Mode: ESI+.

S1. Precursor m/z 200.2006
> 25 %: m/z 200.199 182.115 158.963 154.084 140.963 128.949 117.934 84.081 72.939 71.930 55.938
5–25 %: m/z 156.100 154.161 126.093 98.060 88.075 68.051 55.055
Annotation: Fragments with one fitting formula: 88.075 C4H10NO+, 84.081 C5H10N+. Retention 29.0 min.

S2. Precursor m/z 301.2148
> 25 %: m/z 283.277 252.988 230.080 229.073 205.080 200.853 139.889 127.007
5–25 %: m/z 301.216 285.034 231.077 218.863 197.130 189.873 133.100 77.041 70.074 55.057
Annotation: Tentative composition C20H29O2+. The call may need more than this one scan. Retention 29.2 min.

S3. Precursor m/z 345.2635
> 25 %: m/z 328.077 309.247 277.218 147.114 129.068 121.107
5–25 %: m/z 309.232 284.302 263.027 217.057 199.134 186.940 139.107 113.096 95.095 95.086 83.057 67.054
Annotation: Tentative composition C19H37O5+. Much of the strong signal is not assigned to this ion. Retention 28.8 min.

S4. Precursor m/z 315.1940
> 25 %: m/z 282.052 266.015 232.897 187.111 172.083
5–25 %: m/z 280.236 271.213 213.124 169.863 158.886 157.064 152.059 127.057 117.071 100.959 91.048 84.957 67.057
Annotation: C20H27O3+; most likely C20H26O3 as [M+H]+. No structure assigned. Retention 29.2 min.

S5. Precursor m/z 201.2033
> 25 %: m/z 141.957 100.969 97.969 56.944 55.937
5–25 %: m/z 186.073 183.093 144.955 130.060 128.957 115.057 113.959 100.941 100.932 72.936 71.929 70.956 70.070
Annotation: Tentative composition C12H26NO+. The selected precursor is its M+1 isotope peak. Retention 29.0 min.

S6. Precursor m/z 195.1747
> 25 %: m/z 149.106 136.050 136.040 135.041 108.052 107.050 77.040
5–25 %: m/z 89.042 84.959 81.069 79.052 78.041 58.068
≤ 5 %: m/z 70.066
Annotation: Tentative composition C13H23O+. The call may need more than this one scan. Much of the strong signal is not assigned to this ion. Retention 29.0 min.

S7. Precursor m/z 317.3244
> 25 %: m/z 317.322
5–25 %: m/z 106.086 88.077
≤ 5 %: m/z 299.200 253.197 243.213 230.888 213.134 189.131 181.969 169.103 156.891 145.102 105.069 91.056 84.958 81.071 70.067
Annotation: Fragments with one fitting formula: 106.086 C4H12NO2+, 88.077 C4H10NO+, 81.071 C6H9+. Retention 29.1 min.

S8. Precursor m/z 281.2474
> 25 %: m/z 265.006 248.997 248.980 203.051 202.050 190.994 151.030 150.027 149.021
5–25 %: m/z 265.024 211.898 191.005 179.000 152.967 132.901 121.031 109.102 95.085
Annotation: Tentative composition C18H33O2+. Much of the strong signal is not assigned to this ion. Retention 29.0 min.

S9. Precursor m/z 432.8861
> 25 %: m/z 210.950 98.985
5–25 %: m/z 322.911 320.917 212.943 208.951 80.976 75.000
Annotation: Reads as inorganic or metal-containing ion. Retention 29.0 min.

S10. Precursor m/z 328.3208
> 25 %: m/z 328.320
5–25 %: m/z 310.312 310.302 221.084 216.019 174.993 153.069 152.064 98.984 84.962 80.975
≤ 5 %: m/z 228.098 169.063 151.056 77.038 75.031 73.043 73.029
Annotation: Precursor loses H2O to 310.312. Fragments with one fitting formula: 73.029 C3H5O2+. Retention 29.1 min.

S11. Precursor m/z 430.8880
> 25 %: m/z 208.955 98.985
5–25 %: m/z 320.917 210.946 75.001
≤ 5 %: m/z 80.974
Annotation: Reads as inorganic or metal-containing ion. Retention 29.0 min.

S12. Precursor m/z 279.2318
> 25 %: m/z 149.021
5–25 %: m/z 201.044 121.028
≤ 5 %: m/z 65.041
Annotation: Tentative composition C18H31O2+. The call may need more than this one scan. Much of the strong signal is not assigned to this ion. Retention 28.8 min.

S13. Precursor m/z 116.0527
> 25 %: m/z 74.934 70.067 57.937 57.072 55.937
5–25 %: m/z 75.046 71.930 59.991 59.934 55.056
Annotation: Tentative composition C5H10NS+. The call may need more than this one scan. Much of the strong signal is not assigned to this ion. Retention 29.2 min.

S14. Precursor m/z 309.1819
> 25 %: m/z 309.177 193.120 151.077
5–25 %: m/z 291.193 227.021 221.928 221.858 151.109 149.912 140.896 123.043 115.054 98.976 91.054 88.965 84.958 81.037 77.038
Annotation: Fragments with one fitting formula: 115.054 C9H7+, 91.054 C7H7+. Retention 29.4 min.

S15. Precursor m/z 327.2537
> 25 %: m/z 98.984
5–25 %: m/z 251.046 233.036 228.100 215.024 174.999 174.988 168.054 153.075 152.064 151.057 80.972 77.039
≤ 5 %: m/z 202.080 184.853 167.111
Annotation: Tentative composition C19H35O4+. Another ion of the same compound would help confirm this. Much of the strong signal is not assigned to this ion. Retention 28.8 min.

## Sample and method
Source given for the study: vinegar
Acquired on: Agilent 5977B,  TripleTOF5600
This injection: material: commercial vinegar
Study: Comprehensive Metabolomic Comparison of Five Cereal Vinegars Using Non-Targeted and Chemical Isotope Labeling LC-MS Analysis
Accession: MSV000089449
